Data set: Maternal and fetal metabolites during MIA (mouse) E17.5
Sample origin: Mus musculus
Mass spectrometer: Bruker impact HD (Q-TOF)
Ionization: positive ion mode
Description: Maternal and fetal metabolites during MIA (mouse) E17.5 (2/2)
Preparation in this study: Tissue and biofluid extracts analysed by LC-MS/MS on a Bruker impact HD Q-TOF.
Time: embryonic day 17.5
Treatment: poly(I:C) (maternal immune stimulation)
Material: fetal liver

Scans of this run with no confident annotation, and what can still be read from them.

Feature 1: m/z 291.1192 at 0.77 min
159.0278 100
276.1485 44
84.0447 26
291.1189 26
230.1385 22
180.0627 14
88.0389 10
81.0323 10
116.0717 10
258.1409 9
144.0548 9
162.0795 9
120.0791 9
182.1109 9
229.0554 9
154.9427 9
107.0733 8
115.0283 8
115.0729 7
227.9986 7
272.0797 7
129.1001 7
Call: Ion formula probably C11H19N2O7+. The call may need more than this one scan.

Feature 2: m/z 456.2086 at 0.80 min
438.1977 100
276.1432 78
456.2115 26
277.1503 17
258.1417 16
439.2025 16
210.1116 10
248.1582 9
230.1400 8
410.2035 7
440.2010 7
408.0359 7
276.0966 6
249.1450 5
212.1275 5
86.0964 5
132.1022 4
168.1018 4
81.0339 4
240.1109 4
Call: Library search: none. Formula: undetermined. Precursor loses H2O to 438.1977.

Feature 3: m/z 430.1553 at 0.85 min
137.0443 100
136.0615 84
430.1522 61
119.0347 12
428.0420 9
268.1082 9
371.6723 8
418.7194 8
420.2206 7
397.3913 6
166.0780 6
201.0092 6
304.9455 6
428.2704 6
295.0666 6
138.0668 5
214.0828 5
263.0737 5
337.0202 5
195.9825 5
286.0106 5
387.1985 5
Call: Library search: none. Formula: undetermined.

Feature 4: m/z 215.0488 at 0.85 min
169.0618 100 C7H9N2O3+ (CH2S lost)
215.0481 25 C8H11N2O3S+ precursor
125.0673 23
191.1185 14
125.0415 14 C7H9S+ (CH2N2O3 lost)
126.0905 8
141.0664 8 C6H9N2O2+ (C2H2OS lost)
114.1107 7
128.9819 5
Call: Ion formula probably C8H11N2O3S+. Estimated probability 0.80.

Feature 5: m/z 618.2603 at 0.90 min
276.1457 100 C12H22NO6+
600.2465 92
438.1978 41 C18H32NO11+
601.2573 35 C24H43NO16+•
230.1405 34 C11H20NO4+
618.2581 22 C24H44NO17+ precursor
540.0025 20
289.9366 19
132.1028 19 C6H14NO2+
415.9719 18
258.1301 17 C19H16N+
601.2103 17
143.0598 15
311.0737 13
420.1961 11
528.5686 11
373.9688 11
88.0401 10 C3H6NO2+
479.7173 10
351.9581 10
421.1849 10 C22H29O8+
483.0553 10
Call: Likely formula C24H43NO17 ([M+H]+, ion C24H44NO17+). This scan alone may not settle the call. Estimated probability 0.77.

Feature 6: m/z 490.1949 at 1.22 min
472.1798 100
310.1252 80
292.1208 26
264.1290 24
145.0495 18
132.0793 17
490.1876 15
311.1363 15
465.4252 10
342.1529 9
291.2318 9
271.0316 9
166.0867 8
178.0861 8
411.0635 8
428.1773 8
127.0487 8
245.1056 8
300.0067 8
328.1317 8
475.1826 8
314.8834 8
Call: Ion formula probably C21H32NO12+. This scan alone may not settle the call.

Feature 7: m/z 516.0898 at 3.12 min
136.0619 100 C5H6N5+
516.0887 82 C14H24N5O12P2+ precursor
137.0661 10
447.5345 7
407.0783 6
514.5344 6
348.0706 5
442.9211 5
224.1677 5
498.0590 5
502.0663 5
241.0541 5
297.0445 5
509.5940 5
167.0820 4 C8H11N2O2+
230.1135 4 C9H16N3O4+
251.0700 4
414.0387 4
201.0885 4
429.0277 4
149.0423 4
415.0567 4
Call: Ion formula probably C14H24N5O12P2+. Estimated probability 0.57.
Ranked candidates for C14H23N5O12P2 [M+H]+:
  COC(CO)COP(=O)(O)OP(=O)(O)OCC1OC(n2cnc3c(N)ncnc32)C(O)C1O: 0.39
  CC(O)C(O)COP(=O)(O)OP(=O)(O)OCC1OC(n2cnc3c(N)ncnc32)C(O)C1O: 0.11
  none of these: 0.50

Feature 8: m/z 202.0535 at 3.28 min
202.0544 100 C8H12NO3S+ precursor
156.0480 86 C7H10NOS+ (CH2O2 lost)
178.9701 14
173.0123 12
136.9454 10
158.0819 9 C7H12NO3+ (CS lost)
160.0172 8
114.0570 7
144.0665 7 C6H10NO3+ (C2H2S lost)
178.0374 6
156.9525 6
190.0215 6
191.9638 5
183.0345 5
114.0001 4
Call: Likely formula C8H11NO3S ([M+H]+, ion C8H12NO3S+). Estimated probability 0.73.
Ranked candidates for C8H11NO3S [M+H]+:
  penicillanic acid, CC1(C)SC2CC(=O)N2C1C(=O)O: 0.10
  CC12CCC(=O)N1C(C(=O)O)CS2: 0.07
  none of these: 0.83

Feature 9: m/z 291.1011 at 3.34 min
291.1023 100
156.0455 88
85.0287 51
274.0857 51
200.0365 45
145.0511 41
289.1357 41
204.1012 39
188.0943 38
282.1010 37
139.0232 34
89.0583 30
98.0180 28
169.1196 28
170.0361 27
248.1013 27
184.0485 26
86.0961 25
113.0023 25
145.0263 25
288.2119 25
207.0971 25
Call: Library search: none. Formula: undetermined. Fragments with one fitting formula: 86.0961 C5H12N+, 85.0287 C4H5O2+.

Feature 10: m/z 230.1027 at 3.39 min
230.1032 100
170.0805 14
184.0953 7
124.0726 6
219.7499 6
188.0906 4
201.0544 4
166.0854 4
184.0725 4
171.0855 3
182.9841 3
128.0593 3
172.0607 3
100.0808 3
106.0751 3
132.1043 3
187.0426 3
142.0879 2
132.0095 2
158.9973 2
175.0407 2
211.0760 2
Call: Ion formula probably C10H16NO5+. This scan alone may not settle the call.

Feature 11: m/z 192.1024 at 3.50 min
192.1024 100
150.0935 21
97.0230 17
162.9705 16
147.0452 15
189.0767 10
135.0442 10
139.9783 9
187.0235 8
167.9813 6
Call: Ion formula probably C11H14NO2+.

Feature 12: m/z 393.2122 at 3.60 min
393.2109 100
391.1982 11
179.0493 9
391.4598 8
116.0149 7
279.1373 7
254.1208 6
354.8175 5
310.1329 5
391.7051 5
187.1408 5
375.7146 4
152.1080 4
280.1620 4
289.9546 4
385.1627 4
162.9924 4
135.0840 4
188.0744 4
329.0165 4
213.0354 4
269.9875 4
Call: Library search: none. Formula: undetermined. Fragments with one fitting formula: 152.1080 C9H14NO+.

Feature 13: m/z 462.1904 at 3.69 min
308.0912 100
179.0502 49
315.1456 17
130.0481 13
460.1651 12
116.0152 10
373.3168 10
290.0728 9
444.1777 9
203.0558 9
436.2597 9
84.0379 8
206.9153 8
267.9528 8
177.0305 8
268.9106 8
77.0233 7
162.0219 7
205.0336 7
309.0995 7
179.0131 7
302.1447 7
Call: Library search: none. Formula: undetermined. Fragments with one fitting formula: 77.0233 C2H5O3+.

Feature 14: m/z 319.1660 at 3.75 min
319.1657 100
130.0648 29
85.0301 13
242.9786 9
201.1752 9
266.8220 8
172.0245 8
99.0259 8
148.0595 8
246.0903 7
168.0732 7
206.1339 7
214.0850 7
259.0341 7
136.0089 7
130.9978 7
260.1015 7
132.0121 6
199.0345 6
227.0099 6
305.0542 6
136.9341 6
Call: Ion formula probably C17H23N2O4+. This scan alone may not settle the call.

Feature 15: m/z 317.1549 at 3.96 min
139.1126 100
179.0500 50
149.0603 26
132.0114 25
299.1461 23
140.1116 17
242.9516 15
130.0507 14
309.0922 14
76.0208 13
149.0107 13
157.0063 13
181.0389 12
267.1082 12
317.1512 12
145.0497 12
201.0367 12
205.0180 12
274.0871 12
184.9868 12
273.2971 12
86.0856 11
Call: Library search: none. Formula: undetermined. Precursor loses H2O to 299.1461. Fragments with one fitting formula: 139.1126 C9H15O+, 130.0507 C5H8NO3+.

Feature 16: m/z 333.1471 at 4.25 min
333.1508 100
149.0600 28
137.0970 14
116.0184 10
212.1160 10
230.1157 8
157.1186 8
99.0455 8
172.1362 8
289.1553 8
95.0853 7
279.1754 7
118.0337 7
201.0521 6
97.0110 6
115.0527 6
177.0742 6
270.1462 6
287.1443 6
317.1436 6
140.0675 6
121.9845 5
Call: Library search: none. Formula: undetermined. Fragments with one fitting formula: 137.0970 C9H13O+, 95.0853 C7H11+.

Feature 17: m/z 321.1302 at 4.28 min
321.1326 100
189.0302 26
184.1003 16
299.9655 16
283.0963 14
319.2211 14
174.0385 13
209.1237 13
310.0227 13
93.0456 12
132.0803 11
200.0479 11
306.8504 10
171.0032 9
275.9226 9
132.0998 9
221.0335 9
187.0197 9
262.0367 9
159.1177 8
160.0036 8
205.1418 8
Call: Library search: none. Formula: undetermined. Fragments with one fitting formula: 159.1177 C12H15+, 132.0803 C9H10N+.

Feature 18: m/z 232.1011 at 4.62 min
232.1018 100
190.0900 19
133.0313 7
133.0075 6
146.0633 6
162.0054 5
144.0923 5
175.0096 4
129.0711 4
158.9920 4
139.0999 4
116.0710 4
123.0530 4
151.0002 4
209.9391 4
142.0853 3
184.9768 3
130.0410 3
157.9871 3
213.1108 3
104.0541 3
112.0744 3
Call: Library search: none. Formula: undetermined. Precursor loses C2H2O to 190.0900. Fragments with one fitting formula: 116.0710 C5H10NO2+.

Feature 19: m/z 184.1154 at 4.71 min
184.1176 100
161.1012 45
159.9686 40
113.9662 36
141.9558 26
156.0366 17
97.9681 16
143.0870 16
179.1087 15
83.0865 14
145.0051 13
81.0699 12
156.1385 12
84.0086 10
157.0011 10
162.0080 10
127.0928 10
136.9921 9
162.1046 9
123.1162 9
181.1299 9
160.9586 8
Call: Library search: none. Formula: undetermined. Fragments with one fitting formula: 143.0870 C11H11+, 83.0865 C6H11+, 81.0699 C6H9+.

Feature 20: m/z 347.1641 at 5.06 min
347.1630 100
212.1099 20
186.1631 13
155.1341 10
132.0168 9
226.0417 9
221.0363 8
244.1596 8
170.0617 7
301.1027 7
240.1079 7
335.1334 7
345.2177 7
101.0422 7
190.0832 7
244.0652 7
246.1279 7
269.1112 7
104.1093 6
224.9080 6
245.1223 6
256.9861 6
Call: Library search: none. Formula: undetermined.

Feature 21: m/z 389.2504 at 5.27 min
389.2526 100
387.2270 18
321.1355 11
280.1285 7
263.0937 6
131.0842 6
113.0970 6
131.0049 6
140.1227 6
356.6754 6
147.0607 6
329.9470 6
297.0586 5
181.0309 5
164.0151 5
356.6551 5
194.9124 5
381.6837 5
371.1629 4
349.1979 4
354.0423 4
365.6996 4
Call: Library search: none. Formula: undetermined. Fragments with one fitting formula: 113.0970 C7H13O+.

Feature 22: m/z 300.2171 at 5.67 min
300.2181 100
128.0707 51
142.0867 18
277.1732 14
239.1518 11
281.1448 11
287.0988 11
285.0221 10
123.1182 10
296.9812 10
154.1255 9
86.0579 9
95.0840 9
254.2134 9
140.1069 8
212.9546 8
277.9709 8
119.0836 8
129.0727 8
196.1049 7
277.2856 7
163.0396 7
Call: Ion formula C16H30NO4+; adduct and structure open.
